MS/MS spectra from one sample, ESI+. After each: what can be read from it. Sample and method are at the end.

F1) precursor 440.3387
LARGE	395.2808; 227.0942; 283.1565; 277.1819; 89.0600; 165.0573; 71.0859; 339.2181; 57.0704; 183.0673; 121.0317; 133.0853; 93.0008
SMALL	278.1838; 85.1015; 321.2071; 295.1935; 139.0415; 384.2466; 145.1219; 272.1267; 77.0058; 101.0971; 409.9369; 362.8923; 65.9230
Small ions: 89.0600 C4H9O2+, 85.1015 C6H13+, 71.0859 C5H11+. Possible markers: 89.0600 (polyethylene glycol unit). No formula scored well. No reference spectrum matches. Retention 1206 s.

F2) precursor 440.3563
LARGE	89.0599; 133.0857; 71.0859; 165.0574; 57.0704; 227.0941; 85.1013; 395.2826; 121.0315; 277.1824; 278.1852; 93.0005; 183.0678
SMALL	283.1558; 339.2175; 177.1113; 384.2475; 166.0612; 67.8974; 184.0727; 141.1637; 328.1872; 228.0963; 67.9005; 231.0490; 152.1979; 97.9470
[M+NH4]+ of C22H46O7; a weak lead is CCCCCCCCCCOCCOCCOCCOCCOCCOCCO or something close to it. Class: Organooxygen compounds. Confidence 0.52. Retention 1205 s.
Ranked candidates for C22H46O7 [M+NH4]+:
  CCCCCCCCCCOCCOCCOCCOCCOCCOCCO (40%)
  other (60%)
Annotated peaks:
  177.1113: C8H17O4+
  133.0857: C6H13O3+
  89.0599: C4H9O2+
  85.1013: C6H13+
  71.0859: C5H11+
  57.0704: C4H9+

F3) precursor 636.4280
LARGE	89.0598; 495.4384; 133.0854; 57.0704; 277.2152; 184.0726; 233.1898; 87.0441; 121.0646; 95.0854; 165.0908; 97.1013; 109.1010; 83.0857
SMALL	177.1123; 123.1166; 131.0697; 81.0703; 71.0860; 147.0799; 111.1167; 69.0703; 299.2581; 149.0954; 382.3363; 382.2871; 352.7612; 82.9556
Ranked ion formulas (unconfirmed): C32H62NO11+ (92% of fragment height). If C32H62NO11+: fragments: 495.4384 C31H59O4+, 299.2581 C18H35O3+, 277.2152 C18H29O2+, 233.1898 C16H25O+, 177.1123 C8H17O4+, 165.0908 C10H13O2+, 147.0799 C10H11O+, 133.0854 C6H13O3+, 131.0697 C6H11O3+, 123.1166 C9H15+, 121.0646 C8H9O+, 111.1167 C8H15+, 109.1010 C8H13+, 97.1013 C7H13+, 95.0854 C7H11+, 89.0598 C4H9O2+, 87.0441 C4H7O2+, 83.0857 C6H11+, 81.0703 C6H9+, 71.0860 C5H11+, 69.0703 C5H9+, 57.0704 C4H9+. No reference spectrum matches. Retention 1207 s.

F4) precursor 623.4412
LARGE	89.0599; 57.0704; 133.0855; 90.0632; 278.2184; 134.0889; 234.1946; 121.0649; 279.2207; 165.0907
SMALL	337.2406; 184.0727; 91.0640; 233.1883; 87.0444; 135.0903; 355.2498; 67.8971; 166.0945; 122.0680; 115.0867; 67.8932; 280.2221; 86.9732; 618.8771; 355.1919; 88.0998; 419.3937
Small ions: 133.0855 C6H13O3+, 121.0649 C8H9O+, 115.0867 C5H11N2O+, 89.0599 C4H9O2+, 87.0444 C4H7O2+. Possible markers: 133.0855 (polyethylene glycol unit), 89.0599 (polyethylene glycol unit). No formula scored well. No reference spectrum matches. Retention 1207 s.

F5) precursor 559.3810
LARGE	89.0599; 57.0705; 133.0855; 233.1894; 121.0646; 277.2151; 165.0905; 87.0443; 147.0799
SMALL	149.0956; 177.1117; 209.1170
Likely Anapoe-X-114, CC(C)(C)CC(C)(C)c1ccc(OCCOCCOCCOCCOCCOCCOCCOCCO)cc1 (C30H54O9, [M+H]+). Class: Benzene and substituted derivatives. Confidence 0.70. Retention 1211 s.
Ranked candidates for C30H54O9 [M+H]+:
  Anapoe-X-114, CC(C)(C)CC(C)(C)c1ccc(OCCOCCOCCOCCOCCOCCOCCOCCO)cc1 (70%)
  other (30%)
Annotated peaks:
  277.2151: C18H29O2+ (*CCOCCOc1ccc(C(C)(C)CC(C)(C)C)cc1)
  233.1894: C16H25O+ (*CCOc1ccc(C(C)(C)CC(C)(C)C)cc1)
  209.1170: C12H17O3+
  177.1117: C8H17O4+ (*CCOCCOCCOCCO)
  165.0905: C10H13O2+
  149.0956: C10H13O+
  147.0799: C10H11O+
  133.0855: C6H13O3+ (*CCOCCOCCO)
  121.0646: C8H9O+
  89.0599: C4H9O2+ (*CCOCCO)
  87.0443: C4H7O2+
  57.0705: C4H9+ (*C(C)(C)C)

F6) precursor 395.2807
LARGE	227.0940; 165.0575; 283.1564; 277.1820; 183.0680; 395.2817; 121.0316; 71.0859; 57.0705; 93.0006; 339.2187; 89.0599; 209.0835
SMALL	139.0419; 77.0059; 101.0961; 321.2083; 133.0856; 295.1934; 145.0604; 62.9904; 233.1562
Mass differences fit C4H8 to 339.2187. Small ions: 101.0961 C6H13O+, 89.0599 C4H9O2+, 71.0859 C5H11+. Possible markers: 89.0599 (polyethylene glycol unit). Ranked ion formulas (unconfirmed): C20H43O5S+ (92% of fragment height). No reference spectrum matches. Retention 1206 s.

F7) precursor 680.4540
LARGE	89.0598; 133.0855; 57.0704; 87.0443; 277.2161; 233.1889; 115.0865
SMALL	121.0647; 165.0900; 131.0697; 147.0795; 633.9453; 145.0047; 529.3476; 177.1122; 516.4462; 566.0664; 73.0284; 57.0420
Tentative composition C34H66NO12+. Confidence 0.58. Retention 1201 s.
Annotated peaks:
  277.2161: C18H29O2+
  233.1889: C16H25O+
  177.1122: C8H17O4+
  165.0900: C10H13O2+
  147.0795: C10H11O+
  133.0855: C6H13O3+
  131.0697: C6H11O3+
  121.0647: C8H9O+
  89.0598: C4H9O2+
  87.0443: C4H7O2+
  57.0704: C4H9+

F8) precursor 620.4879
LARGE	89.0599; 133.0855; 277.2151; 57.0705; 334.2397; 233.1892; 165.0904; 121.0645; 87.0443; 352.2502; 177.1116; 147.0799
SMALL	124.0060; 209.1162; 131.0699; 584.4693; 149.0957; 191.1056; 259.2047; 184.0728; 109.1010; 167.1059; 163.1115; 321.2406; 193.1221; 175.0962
C34H70NO6S+; most likely C34H69NO6S as [M+H]+. No structure assigned. Class: Fatty Acyls. This scan alone may not settle the call. Confidence 0.89. Retention 1205 s.
Ranked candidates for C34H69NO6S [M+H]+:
  Sulfobacin A, CC(C)CCCCCCCCCCCC(O)CC(=O)NC(CS(=O)(=O)O)C(O)CCCCCCCCCCCC(C)C (44%)
  CCCCCCCCCCCCCCCC(O)C(=O)NC(CS(=O)(=O)O)C(O)CCCCCCCCCCCCCC (7%)
  other (49%)
Annotated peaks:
  584.4693: C34H66NO4S+ (loss of 2 H2O)
  352.2502: C17H38NO4S+
  334.2397: C17H36NO3S+
  277.2151: C18H29O2+
  233.1892: C16H25O+
  209.1162: C12H17O3+
  165.0904: C10H13O2+
  147.0799: C10H11O+
  131.0699: C6H11O3+
  124.0060: C2H6NO3S+
  121.0645: C8H9O+
  87.0443: C4H7O2+
  57.0705: C4H9+

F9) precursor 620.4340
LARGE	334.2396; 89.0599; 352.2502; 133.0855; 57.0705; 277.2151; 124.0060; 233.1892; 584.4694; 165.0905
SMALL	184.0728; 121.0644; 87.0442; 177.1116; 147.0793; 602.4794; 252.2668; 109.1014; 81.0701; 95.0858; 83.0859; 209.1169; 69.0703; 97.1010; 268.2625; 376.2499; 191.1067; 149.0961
Tentative composition C32H62NO10+. Confidence 0.81. Retention 1203 s.
Annotated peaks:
  277.2151: C18H29O2+
  233.1892: C16H25O+
  177.1116: C8H17O4+
  165.0905: C10H13O2+
  147.0793: C10H11O+
  133.0855: C6H13O3+
  121.0644: C8H9O+
  109.1014: C8H13+
  95.0858: C7H11+
  89.0599: C4H9O2+
  87.0442: C4H7O2+
  81.0701: C6H9+
  57.0705: C4H9+

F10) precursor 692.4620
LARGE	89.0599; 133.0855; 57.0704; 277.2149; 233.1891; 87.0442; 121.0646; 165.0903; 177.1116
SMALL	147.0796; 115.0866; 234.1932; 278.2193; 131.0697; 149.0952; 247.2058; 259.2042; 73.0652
Tentative composition C36H67O12+. What was isolated is the M+1 isotope of that ion. Confidence 0.87. Retention 1199 s.

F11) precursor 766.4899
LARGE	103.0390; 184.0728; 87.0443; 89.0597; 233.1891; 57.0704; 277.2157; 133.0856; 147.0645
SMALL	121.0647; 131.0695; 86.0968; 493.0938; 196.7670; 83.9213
Small ions: 133.0856 C6H13O3+, 121.0647 C8H9O+, 103.0390 C4H7O3+, 89.0597 C4H9O2+, 87.0443 C4H7O2+, 86.0968 C5H12N+. Possible markers: 133.0856 (polyethylene glycol unit), 89.0597 (polyethylene glycol unit). No formula scored well. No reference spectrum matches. Retention 1204 s.

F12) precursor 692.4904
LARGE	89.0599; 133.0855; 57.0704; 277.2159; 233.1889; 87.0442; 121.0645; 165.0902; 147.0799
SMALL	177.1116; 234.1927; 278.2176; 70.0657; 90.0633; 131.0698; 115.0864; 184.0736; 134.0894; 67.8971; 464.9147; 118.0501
Small ions: 133.0855 C6H13O3+, 121.0645 C8H9O+, 89.0599 C4H9O2+, 87.0442 C4H7O2+. Possible markers: 133.0855 (polyethylene glycol unit), 89.0599 (polyethylene glycol unit). No formula scored well. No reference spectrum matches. Retention 1199 s.

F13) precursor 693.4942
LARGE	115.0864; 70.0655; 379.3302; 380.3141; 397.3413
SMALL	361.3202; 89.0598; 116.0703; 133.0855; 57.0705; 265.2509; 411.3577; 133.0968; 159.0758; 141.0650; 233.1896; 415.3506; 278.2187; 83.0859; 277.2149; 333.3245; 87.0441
Small ions: 133.0855 C6H13O3+, 116.0703 C5H10NO2+, 115.0864 C5H11N2O+, 89.0598 C4H9O2+, 70.0655 C4H8N+. Possible markers: 70.0655 (proline immonium). No formula scored well. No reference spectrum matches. Retention 1199 s.

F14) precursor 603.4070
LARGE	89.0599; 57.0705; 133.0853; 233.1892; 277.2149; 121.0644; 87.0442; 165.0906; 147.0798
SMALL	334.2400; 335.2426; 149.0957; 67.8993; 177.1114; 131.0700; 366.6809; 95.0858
[M+H]+ of C32H58O10; best candidate, uncertain: Igepal CA, CC(C)(C)CC(C)(C)c1ccc(OCCOCCOCCOCCOCCOCCOCCOCCOCCO)cc1. Class: Benzene and substituted derivatives. Confidence 0.56. Retention 1204 s.
Ranked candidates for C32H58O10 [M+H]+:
  Igepal CA, CC(C)(C)CC(C)(C)c1ccc(OCCOCCOCCOCCOCCOCCOCCOCCOCCO)cc1 (56%)
  other (44%)
Annotated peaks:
  335.2426: C17H35O6+
  277.2149: C18H29O2+
  233.1892: C16H25O+
  165.0906: C10H13O2+
  147.0798: C10H11O+
  133.0853: C6H13O3+
  121.0644: C8H9O+
  89.0599: C4H9O2+
  87.0442: C4H7O2+
  57.0705: C4H9+

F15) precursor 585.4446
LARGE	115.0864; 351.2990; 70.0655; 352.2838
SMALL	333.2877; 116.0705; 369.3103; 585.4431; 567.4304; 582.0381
C32H61N2O7+; most likely C32H60N2O7 as [M+H]+. No structure assigned. Class: Carboxylic acids and derivatives. Confidence 0.76. Retention 1202 s.
Annotated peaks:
  585.4431: C32H61N2O7+ precursor
  369.3103: C21H41N2O3+
  352.2838: C21H38NO3+
  351.2990: C21H39N2O2+
  116.0705: C5H10NO2+
  115.0864: C5H11N2O+
  70.0655: C4H8N+

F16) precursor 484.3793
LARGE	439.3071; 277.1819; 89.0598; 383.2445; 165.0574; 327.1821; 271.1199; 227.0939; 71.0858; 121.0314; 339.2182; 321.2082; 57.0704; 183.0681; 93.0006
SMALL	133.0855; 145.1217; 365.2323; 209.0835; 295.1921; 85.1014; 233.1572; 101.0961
Small ions: 145.1217 C8H17O2+, 133.0855 C6H13O3+, 89.0598 C4H9O2+, 71.0858 C5H11+. Possible markers: 89.0598 (polyethylene glycol unit). No formula scored well. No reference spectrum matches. Retention 1197 s.

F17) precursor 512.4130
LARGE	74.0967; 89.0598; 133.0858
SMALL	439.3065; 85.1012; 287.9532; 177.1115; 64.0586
Tentative composition C26H58NO8+. Class: Organooxygen compounds. Confidence 0.89. Retention 1199 s.
Annotated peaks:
  133.0858: C6H13O3+
  89.0598: C4H9O2+
  85.1012: C6H13+

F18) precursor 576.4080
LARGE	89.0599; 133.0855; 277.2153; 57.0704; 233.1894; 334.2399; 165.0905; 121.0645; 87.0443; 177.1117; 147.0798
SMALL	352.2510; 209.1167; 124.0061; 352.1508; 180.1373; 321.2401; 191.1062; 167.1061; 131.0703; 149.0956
[M+NH4]+ of C30H54O9; best candidate, uncertain: Anapoe-X-114, CC(C)(C)CC(C)(C)c1ccc(OCCOCCOCCOCCOCCOCCOCCOCCO)cc1. Confidence 0.52. Retention 1209 s.
Ranked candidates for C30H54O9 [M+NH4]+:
  Anapoe-X-114, CC(C)(C)CC(C)(C)c1ccc(OCCOCCOCCOCCOCCOCCOCCOCCO)cc1 (52%)
  CCCCCCCCc1ccc(OCCOCCOCCOCCOCCOCCOCCOCCO)cc1 (11%)
  other (37%)
Annotated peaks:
  277.2153: C18H29O2+
  233.1894: C16H25O+
  209.1167: C12H17O3+
  180.1373: C11H18NO+
  177.1117: C8H17O4+
  165.0905: C10H13O2+
  147.0798: C10H11O+
  133.0855: C6H13O3+
  121.0645: C8H9O+
  89.0599: C4H9O2+
  87.0443: C4H7O2+
  57.0704: C4H9+

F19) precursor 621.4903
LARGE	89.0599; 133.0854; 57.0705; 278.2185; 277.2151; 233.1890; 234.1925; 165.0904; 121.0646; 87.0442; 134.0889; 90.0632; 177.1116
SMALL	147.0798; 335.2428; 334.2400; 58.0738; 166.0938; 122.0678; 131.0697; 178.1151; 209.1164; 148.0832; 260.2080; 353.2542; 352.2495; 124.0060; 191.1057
Tentative composition C34H70NO6S+. Class: Fatty Acyls. What was isolated is the M+1 isotope of that ion. Confidence 0.89. Retention 1207 s.

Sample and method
Organism: Cellulophaga lytica
MS platform: Q Exactive Plus
Preparation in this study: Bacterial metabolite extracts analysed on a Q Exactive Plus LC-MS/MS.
Setting: Wadden Sea isolate
Material: bacterial metabolite extract
Project: microbeMASST submission MPI Bremen
Repository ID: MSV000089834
